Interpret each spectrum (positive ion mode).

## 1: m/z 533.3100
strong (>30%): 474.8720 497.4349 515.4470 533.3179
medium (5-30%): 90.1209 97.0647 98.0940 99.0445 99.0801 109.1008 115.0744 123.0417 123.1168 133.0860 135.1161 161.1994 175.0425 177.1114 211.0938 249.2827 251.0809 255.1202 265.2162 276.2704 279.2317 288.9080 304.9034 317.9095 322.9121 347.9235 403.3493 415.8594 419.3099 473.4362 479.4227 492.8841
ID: Fragments with one fitting formula: 133.0860 C6H13O3+, 123.1168 C9H15+, 109.1008 C8H13+, 99.0445 C5H7O2+, 97.0647 C6H9O+. No confident formula. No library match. It comes off at 11.0 min.

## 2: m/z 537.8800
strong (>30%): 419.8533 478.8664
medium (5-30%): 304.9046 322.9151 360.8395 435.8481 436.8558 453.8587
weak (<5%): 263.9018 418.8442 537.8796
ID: Likely inorganic or metal-containing ion. Estimated probability 0.80. It comes off at 11.0 min.

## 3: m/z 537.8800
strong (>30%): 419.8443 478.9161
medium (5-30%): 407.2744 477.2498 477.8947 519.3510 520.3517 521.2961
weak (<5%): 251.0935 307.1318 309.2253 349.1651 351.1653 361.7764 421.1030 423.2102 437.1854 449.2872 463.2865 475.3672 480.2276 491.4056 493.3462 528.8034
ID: Likely inorganic or metal-containing ion. A better scan would help confirm this. Estimated probability 0.78. It comes off at 11.0 min.

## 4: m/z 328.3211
strong (>30%): 310.3108 [C20H40NO+] 311.2946 [C20H39O2+] 328.3213 [precursor]
medium (5-30%): 95.0854 [C7H11+] 97.1009 [C7H13+] 109.1011 [C8H13+] 123.1168 [C9H15+] 267.2683 [C18H35O+]
weak (<5%): 111.1170 137.1326
ID: [M+H]+ of C20H41NO2; probably NAE 18:0, CCCCCCCCCCCCCCCCCC(=O)NCCO or a near isomer. Estimated probability 0.70. It comes off at 11.1 min.
Ranked candidates for C20H41NO2 [M+H]+: 0.70 NAE 18:0, CCCCCCCCCCCCCCCCCC(=O)NCCO; 0.30 something else

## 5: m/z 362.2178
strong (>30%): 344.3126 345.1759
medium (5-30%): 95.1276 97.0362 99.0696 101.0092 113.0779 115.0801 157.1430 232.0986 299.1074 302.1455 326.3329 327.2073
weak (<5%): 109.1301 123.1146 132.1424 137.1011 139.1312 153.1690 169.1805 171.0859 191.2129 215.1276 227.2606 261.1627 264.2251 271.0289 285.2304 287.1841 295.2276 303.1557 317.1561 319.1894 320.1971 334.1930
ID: Composition C17H32NO7+; not identified further. A better scan would help confirm this. It comes off at 11.1 min.

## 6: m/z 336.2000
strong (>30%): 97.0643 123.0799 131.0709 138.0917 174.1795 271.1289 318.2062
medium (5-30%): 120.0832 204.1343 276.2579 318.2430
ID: Fragments with one fitting formula: 138.0917 C8H12NO+, 131.0709 C6H11O3+. No confident formula. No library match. It comes off at 11.2 min.

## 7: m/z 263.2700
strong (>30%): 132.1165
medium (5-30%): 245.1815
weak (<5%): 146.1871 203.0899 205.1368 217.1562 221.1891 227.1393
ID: Ion formula probably C14H35N2O2+. A better scan would help confirm this. Much of the strong signal is not assigned to this ion. It comes off at 11.2 min.

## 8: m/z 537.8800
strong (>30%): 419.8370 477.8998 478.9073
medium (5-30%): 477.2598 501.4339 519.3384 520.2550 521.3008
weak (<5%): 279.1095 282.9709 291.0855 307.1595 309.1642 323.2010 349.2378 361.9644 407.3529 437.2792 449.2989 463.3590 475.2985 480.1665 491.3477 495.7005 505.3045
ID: Likely inorganic or metal-containing ion. A better scan would help confirm this. Estimated probability 0.78. It comes off at 11.2 min.

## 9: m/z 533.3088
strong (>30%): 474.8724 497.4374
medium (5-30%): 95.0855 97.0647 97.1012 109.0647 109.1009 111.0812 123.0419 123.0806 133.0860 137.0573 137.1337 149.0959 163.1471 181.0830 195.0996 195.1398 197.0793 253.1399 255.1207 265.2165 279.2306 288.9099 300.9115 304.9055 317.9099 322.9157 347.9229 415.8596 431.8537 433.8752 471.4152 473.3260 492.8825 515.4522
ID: Fragments with one fitting formula: 133.0860 C6H13O3+, 123.0806 C8H11O+, 111.0812 C7H11O+, 109.1009 C8H13+, 109.0647 C7H9O+, 97.1012 C7H13+, 97.0647 C6H9O+, 95.0855 C7H11+. No confident formula. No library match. It comes off at 11.2 min.

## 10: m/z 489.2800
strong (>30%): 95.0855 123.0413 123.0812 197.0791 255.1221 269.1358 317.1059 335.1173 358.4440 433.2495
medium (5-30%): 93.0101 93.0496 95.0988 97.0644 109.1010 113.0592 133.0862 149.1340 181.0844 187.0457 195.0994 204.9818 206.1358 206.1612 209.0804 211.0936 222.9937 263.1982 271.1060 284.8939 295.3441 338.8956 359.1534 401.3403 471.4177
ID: Fragments with one fitting formula: 133.0862 C6H13O3+, 123.0812 C8H11O+, 109.1010 C8H13+, 95.0855 C7H11+. No confident formula. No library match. It comes off at 11.2 min.

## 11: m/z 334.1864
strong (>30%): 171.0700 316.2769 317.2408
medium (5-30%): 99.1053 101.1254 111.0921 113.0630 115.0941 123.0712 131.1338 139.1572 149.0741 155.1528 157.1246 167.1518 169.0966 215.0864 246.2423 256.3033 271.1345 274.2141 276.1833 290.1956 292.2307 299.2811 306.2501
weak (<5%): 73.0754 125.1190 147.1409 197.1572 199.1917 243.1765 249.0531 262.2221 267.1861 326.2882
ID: Composition C15H28NO7+; not identified further. A better scan would help confirm this. It comes off at 11.3 min.

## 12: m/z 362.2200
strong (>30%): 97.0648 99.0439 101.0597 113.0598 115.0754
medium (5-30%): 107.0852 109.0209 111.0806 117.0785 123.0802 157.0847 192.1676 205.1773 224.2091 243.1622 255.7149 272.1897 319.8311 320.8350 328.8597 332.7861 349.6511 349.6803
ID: Fragments with one fitting formula: 115.0754 C6H11O2+, 113.0598 C6H9O2+, 111.0806 C7H11O+, 107.0852 C8H11+, 101.0597 C5H9O2+, 97.0648 C6H9O+. No confident formula. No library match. It comes off at 11.3 min.

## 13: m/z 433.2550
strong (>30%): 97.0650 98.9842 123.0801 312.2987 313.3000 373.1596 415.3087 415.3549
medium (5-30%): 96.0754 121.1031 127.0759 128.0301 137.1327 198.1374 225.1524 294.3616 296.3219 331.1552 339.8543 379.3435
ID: Fragments with one fitting formula: 137.1327 C10H17+, 127.0759 C7H11O2+, 97.0650 C6H9O+. No confident formula. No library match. It comes off at 11.3 min.

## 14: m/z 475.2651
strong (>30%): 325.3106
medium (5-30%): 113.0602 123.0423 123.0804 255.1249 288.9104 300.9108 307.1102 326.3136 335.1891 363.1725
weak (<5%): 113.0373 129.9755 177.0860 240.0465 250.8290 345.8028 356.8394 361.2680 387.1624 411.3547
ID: Fragments with one fitting formula: 123.0804 C8H11O+, 113.0602 C6H9O2+. No confident formula. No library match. It comes off at 11.4 min.

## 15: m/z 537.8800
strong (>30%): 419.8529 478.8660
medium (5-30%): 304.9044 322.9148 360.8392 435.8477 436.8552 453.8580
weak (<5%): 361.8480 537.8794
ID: Likely inorganic or metal-containing ion. Estimated probability 0.80. It comes off at 11.4 min.

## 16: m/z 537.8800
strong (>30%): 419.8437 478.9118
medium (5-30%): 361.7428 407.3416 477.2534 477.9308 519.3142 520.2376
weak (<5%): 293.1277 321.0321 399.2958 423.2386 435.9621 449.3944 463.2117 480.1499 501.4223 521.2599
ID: Likely inorganic or metal-containing ion. A better scan would help confirm this. Estimated probability 0.78. It comes off at 11.4 min.

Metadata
Instrument: LTQ Velos ETD
Study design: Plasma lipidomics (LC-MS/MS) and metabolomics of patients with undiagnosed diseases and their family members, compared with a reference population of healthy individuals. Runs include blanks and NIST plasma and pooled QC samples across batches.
Run type: pooled QC
Method: LC-MS/MS lipidomics, positive mode
Project: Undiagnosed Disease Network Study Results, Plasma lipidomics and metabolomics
